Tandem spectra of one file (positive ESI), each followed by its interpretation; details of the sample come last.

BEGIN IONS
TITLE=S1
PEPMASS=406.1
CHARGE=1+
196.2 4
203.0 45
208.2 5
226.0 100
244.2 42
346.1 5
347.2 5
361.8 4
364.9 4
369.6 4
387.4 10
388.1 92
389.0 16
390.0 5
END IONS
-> Ion formula probably C14H25NNaO11+. The call may need more than this one scan. It comes off at 7.1 min. Energy setting: 35.

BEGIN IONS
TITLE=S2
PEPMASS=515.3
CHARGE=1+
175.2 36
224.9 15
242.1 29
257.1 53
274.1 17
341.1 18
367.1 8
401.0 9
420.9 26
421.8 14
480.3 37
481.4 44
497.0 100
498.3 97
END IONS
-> Ion formula probably C22H43N8O6+. The call may need more than this one scan. It comes off at 16.8 min. Energy setting: 35.

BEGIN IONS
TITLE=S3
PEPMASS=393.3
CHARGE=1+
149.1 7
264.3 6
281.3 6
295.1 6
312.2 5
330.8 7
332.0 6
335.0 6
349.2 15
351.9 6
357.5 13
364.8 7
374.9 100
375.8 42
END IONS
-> Ion formula probably C22H42NaO4+. The call may need more than this one scan. It comes off at 7.4 min. Energy setting: 35.

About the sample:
Organism or sample type: Homo sapiens
Acquired on: Thermo LTQ XL
Preparation in this study: Sweat pooled, frozen, lyophilized; SDS-PAGE in 2 gels (175 ug peptides or 2 ug protein), slices excised, in-gel digested, reversed-phase nanoLC-MS/MS (Easy-Spray PepMap) on LTQ XL.
Treatment: exercise on treadmill
Material: sweat
Method: gel loaded with 175ug_Peptide
Fraction: gel slice 2
Sample metadata: chromatography: Reversed phase; Easy-Spray PepMap 50µm x 150µm, 100Å, 2µm
Data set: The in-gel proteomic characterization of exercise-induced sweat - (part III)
